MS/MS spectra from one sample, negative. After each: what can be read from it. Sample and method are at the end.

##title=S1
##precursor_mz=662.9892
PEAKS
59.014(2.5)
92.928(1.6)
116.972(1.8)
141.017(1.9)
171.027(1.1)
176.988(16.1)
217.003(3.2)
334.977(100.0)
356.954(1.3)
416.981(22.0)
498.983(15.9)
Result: Likely inorganic or metal-containing ion. Estimated probability 0.80.

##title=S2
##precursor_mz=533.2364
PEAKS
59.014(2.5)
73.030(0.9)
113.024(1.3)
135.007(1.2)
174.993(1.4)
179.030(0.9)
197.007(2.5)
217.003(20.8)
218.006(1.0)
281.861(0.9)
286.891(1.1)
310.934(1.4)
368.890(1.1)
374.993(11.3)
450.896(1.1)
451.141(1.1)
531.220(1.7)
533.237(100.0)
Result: No annotation.

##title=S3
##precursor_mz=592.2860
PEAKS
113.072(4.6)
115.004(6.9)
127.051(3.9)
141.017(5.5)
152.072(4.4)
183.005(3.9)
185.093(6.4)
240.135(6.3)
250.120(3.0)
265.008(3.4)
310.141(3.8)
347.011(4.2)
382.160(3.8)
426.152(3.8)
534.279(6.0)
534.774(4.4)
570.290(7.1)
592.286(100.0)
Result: No annotation.

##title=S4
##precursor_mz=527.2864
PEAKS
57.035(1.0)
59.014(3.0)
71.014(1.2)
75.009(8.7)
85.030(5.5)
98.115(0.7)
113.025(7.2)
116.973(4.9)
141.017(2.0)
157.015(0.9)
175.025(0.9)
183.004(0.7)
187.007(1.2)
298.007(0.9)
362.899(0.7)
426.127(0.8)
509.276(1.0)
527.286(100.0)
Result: Ion C27H43O10-, likely [M-H]- of C27H44O10; structure open. Estimated probability 0.72.
Annotated peaks: m/z 57.035 C3H5O-; m/z 59.014 C2H3O2-; m/z 71.014 C3H3O2-; m/z 75.009 C2H3O3-; m/z 85.030 C4H5O2-; m/z 113.025 C5H5O3-; m/z 157.015 C6H5O5-; m/z 175.025 C6H7O6-; m/z 509.276 C27H41O9- loss of H2O; m/z 527.286 C27H43O10- precursor

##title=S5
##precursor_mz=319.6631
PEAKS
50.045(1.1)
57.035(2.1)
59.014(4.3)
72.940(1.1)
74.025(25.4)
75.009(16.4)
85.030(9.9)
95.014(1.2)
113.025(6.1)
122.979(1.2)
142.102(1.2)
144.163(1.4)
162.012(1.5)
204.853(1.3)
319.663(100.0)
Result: No annotation.

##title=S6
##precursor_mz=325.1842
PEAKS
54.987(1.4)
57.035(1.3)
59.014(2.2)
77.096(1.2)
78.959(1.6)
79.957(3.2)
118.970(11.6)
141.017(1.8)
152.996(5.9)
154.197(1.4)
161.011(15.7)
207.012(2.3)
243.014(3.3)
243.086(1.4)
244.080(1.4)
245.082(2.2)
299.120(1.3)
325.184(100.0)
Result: No confident match or formula.

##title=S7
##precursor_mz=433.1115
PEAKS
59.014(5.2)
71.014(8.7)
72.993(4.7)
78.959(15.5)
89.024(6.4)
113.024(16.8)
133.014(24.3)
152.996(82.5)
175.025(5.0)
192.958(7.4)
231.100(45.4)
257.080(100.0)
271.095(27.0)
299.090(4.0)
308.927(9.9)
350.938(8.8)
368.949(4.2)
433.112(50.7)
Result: Ion C19H22NaO10-, likely [M+Na-2H]- of C19H24O10; structure open. This ion alone may not settle the call. Estimated probability 0.87.
Annotated peaks: m/z 59.014 C2H3O2-; m/z 71.014 C3H3O2-; m/z 72.993 C2HO3-; m/z 89.024 C3H5O3-; m/z 113.024 C5H5O3-; m/z 133.014 C4H5O5-; m/z 175.025 C6H7O6-; m/z 231.100 C12H16NaO3-; m/z 257.080 C13H14NaO4-; m/z 271.095 C14H16NaO4-; m/z 433.112 C19H22NaO10- precursor

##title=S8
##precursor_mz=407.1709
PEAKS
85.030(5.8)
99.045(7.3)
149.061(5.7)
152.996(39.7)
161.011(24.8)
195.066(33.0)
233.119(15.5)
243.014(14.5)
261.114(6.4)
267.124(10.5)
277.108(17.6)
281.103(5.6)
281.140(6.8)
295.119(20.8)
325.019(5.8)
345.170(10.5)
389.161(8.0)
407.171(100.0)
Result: Ion formula probably C21H27O8-. Estimated probability 0.87.
Annotated peaks: m/z 85.030 C4H5O2-; m/z 99.045 C5H7O2-; m/z 149.061 C9H9O2-; m/z 195.066 C10H11O4-; m/z 233.119 C14H17O3-; m/z 243.014 C9H7O8-; m/z 261.114 C15H17O4-; m/z 267.124 C14H19O5-; m/z 277.108 C15H17O5-; m/z 281.103 C14H17O6-; m/z 281.140 C15H21O5-; m/z 295.119 C15H19O6-; m/z 345.170 C20H25O5- loss of CH2O3; m/z 389.161 C21H25O7- loss of H2O; m/z 407.171 C21H27O8- precursor

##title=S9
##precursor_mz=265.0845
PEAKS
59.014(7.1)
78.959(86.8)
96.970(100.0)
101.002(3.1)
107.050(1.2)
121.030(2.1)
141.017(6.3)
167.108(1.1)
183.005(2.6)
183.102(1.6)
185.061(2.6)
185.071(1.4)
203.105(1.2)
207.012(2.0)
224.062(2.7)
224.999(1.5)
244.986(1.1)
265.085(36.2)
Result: Candidate ion formulas, none certain: C10H18O6P- (61% of fragment height). If right, neutral C10H19O6P, [M-H]-. Assuming C10H18O6P-: main product ions: 96.970 H2O4P-, 78.959 O3P-, 59.014 C2H3O2-.

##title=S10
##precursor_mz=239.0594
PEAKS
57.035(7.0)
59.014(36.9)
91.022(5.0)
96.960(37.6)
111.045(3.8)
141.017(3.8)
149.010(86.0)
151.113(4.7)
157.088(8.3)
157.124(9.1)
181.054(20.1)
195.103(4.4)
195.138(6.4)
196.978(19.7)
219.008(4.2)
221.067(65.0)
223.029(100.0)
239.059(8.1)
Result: No confident match or formula.

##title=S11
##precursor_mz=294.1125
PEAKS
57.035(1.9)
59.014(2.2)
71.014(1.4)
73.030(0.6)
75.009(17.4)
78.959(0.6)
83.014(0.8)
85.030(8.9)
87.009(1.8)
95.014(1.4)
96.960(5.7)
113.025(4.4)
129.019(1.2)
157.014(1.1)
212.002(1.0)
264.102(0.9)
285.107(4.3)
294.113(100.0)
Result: Candidate ion formulas, none certain: C10H20N3O5S- (87% of fragment height).

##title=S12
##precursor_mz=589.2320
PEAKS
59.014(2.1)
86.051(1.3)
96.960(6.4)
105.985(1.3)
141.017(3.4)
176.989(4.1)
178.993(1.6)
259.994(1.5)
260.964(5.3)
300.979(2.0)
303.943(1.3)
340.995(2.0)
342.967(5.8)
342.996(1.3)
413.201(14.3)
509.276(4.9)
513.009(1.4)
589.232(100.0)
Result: Losses from the precursor: SO3 to 509.276, C6H8O6 to 413.201.

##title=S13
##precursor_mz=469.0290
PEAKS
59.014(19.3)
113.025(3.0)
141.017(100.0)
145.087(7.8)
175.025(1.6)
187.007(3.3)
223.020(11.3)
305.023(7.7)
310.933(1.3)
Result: Likely salt cluster ion: C12H18O12Na5-. Estimated probability 0.92.

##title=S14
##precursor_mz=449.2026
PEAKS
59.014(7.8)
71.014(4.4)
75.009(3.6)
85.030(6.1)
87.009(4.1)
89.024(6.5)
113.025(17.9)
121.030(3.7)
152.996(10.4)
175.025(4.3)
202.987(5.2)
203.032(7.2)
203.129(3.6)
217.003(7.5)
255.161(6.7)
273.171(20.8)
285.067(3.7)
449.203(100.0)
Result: Ion C20H33O11-, likely [M-H]- of C20H34O11; structure open. Estimated probability 0.72.
Annotated peaks: m/z 59.014 C2H3O2-; m/z 71.014 C3H3O2-; m/z 75.009 C2H3O3-; m/z 85.030 C4H5O2-; m/z 87.009 C3H3O3-; m/z 89.024 C3H5O3-; m/z 113.025 C5H5O3-; m/z 121.030 C7H5O2-; m/z 175.025 C6H7O6-; m/z 203.129 C10H19O4-; m/z 255.161 C14H23O4-; m/z 273.171 C14H25O5-; m/z 449.203 C20H33O11- precursor

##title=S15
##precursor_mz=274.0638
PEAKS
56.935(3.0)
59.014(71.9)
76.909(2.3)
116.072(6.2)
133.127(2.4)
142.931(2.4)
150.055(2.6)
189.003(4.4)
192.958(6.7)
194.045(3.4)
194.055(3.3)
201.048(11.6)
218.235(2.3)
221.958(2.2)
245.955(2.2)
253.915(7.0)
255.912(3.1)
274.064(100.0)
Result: Candidate ion formulas, none certain: C15H13ClNO2- (36% of fragment height). If right, neutral C15H14ClNO2, [M-H]-. Assuming C15H13ClNO2-: peaks explained: 201.048 C13H10Cl-, 59.014 C2H3O2-.

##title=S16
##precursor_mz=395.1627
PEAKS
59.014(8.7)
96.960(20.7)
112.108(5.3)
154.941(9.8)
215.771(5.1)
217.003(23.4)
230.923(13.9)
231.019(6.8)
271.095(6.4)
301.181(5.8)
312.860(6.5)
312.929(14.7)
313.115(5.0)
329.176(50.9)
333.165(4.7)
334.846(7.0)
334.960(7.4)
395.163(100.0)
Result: Ion formula probably C21H28ClO5-.

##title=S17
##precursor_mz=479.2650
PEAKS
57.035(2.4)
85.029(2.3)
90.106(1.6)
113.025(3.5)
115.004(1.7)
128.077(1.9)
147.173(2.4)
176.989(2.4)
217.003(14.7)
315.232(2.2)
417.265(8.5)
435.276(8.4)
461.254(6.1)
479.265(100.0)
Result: Ion formula probably C26H39O8-. Estimated probability 0.73.
Annotated peaks: m/z 57.035 C3H5O-; m/z 85.029 C4H5O2-; m/z 113.025 C5H5O3-; m/z 115.004 C4H3O4-; m/z 417.265 C25H37O5- loss of CH2O3; m/z 435.276 C25H39O6- loss of CO2; m/z 461.254 C26H37O7- loss of H2O; m/z 479.265 C26H39O8- precursor

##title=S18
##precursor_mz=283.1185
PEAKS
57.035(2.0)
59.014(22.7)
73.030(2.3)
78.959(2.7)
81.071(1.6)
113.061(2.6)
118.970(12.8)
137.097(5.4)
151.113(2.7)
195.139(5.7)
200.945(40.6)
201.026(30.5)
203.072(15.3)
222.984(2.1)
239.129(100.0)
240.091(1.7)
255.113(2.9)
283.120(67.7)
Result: Ion C14H19O6-, likely [M-H]- of C14H20O6; structure open. Estimated probability 0.82.
Annotated peaks: m/z 59.014 C2H3O2-; m/z 137.097 C9H13O-; m/z 195.139 C12H19O2- loss of C2O4; m/z 203.072 C12H11O3- loss of C2H8O3; m/z 239.129 C13H19O4- loss of CO2; m/z 283.120 C14H19O6- precursor

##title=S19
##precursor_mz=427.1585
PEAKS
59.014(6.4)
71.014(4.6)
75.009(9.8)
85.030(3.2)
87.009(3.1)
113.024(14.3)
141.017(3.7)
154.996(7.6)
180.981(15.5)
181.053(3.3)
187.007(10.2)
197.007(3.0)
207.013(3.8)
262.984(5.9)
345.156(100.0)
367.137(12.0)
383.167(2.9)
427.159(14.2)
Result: Ion C18H28NaO10-, likely [M+Na-2H]- of C18H30O10; structure open. This ion alone may not settle the call. Estimated probability 0.88.
Annotated peaks: m/z 59.014 C2H3O2-; m/z 71.014 C3H3O2-; m/z 75.009 C2H3O3-; m/z 113.024 C5H5O3-; m/z 154.996 C4H4NaO5-; m/z 345.156 C16H25O8- loss of C2H3NaO2; m/z 367.137 C16H24NaO8- loss of C2H4O2; m/z 427.159 C18H28NaO10- precursor

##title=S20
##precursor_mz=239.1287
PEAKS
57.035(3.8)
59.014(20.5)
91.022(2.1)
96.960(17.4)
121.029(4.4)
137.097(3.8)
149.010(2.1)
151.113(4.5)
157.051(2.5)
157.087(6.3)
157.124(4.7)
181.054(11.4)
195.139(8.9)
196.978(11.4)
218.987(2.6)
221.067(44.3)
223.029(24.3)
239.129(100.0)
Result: Losses from the precursor: CO2 to 195.139.

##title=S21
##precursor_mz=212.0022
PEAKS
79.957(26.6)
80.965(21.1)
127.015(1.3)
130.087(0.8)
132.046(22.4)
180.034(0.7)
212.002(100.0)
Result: [M-H]- of C8H7NO4S; best candidate, uncertain: Indoxyl sulfate, O=S(=O)(O)Oc1c[nH]c2ccccc12. Class: Organic sulfuric acids and derivatives. Estimated probability 0.65.
Annotated peaks: m/z 80.965 HO3S-; m/z 132.046 C8H6NO- loss of SO3; m/z 212.002 C8H6NO4S- precursor
Possible structures for C8H7NO4S [M-H]- (probability): 65% Indoxyl sulfate, O=S(=O)(O)Oc1c[nH]c2ccccc12; 3% O=S(=O)(O)Oc1ccc2[nH]ccc2c1 (in silico); 32% not listed

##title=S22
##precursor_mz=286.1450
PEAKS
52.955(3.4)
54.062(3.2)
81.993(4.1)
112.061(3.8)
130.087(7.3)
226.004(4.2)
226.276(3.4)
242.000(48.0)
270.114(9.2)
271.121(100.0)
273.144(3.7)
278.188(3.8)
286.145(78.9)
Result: Ion C17H20NO3-, likely [M-H]- of C17H21NO3; structure open. Estimated probability 0.79.
Annotated peaks: m/z 81.993 C3NO2-; m/z 130.087 C6H12NO2-; m/z 270.114 C16H16NO3- loss of CH4; m/z 271.121 C16H17NO3-•; m/z 286.145 C17H20NO3- precursor
Possible structures for C17H21NO3 [M-H]- (probability): 18% Feruperin, COc1cc(C=CC=CC(=O)N2CCCCC2)ccc1O; 82% not listed

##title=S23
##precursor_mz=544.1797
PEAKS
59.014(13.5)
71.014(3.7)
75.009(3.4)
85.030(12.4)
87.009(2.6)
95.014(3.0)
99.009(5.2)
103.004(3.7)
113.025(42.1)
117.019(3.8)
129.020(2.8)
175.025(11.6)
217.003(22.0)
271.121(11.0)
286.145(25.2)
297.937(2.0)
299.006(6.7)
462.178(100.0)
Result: Not annotated.

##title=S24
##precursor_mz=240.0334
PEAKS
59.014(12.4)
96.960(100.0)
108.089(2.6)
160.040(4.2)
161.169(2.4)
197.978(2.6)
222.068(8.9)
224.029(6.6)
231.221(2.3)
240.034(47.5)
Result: Ion C10H10NO4S-, likely [M-H]- of C10H11NO4S; structure open. Estimated probability 0.73.
Annotated peaks: m/z 59.014 C2H3O2-; m/z 96.960 HO4S-; m/z 160.040 C9H6NO2- loss of CH4O2S; m/z 240.034 C10H10NO4S- precursor

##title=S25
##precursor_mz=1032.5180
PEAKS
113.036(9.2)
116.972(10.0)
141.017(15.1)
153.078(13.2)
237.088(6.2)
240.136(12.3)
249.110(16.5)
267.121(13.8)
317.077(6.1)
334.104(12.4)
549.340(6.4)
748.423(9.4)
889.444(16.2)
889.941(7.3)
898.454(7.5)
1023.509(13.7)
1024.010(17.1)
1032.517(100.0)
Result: No annotation.
